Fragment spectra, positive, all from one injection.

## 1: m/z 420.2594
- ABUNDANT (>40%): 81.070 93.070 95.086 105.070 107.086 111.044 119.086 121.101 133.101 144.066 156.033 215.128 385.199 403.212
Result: Best ion formula, uncertain: C20H38NO8+. tR 9.5 min.
Assigned peaks: 81.070 C6H9+ | 93.070 C7H9+ | 95.086 C7H11+ | 105.070 C8H9+ | 107.086 C8H11+ | 111.044 C6H7O2+ | 119.086 C9H11+ | 121.101 C9H13+ | 133.101 C10H13+ | 215.128 C11H19O4+

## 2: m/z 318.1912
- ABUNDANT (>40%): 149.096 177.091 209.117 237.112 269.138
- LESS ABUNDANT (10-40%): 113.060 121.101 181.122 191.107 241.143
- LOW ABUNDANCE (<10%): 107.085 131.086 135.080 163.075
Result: Likely formula C15H24O6 ([M+NH4]+, ion C15H28NO6+). tR 9.6 min.
Assigned peaks: 107.085 C8H11+ | 113.060 C6H9O2+ | 121.101 C9H13+ | 135.080 C9H11O+ | 149.096 C10H13O+ | 163.075 C10H11O2+ | 181.122 C11H17O2+ | 191.107 C12H15O2+ | 209.117 C12H17O3+ | 237.112 C13H17O4+ (C2H11NO2 lost) | 241.143 C13H21O4+ (C2H7NO2 lost) | 269.138 C14H21O5+ (CH7NO lost)

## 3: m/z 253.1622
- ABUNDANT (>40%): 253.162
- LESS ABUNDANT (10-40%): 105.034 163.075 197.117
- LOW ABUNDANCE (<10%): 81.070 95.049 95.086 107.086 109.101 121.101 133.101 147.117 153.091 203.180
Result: Fragments with one fitting formula: 147.117 C11H15+, 133.101 C10H13+, 121.101 C9H13+, 109.101 C8H13+, 107.086 C8H11+, 95.086 C7H11+, 95.049 C6H7O+, 81.070 C6H9+. tR 9.6 min.

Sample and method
Source given for the study: environmental samples
MS platform: Q Exactive
Study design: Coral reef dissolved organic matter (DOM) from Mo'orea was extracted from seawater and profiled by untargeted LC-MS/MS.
Material: seawater DOM (PPL extract)
Setting: coral reef, Mo'orea
Method: Q Exactive LC-MS/MS, PPL extract
Data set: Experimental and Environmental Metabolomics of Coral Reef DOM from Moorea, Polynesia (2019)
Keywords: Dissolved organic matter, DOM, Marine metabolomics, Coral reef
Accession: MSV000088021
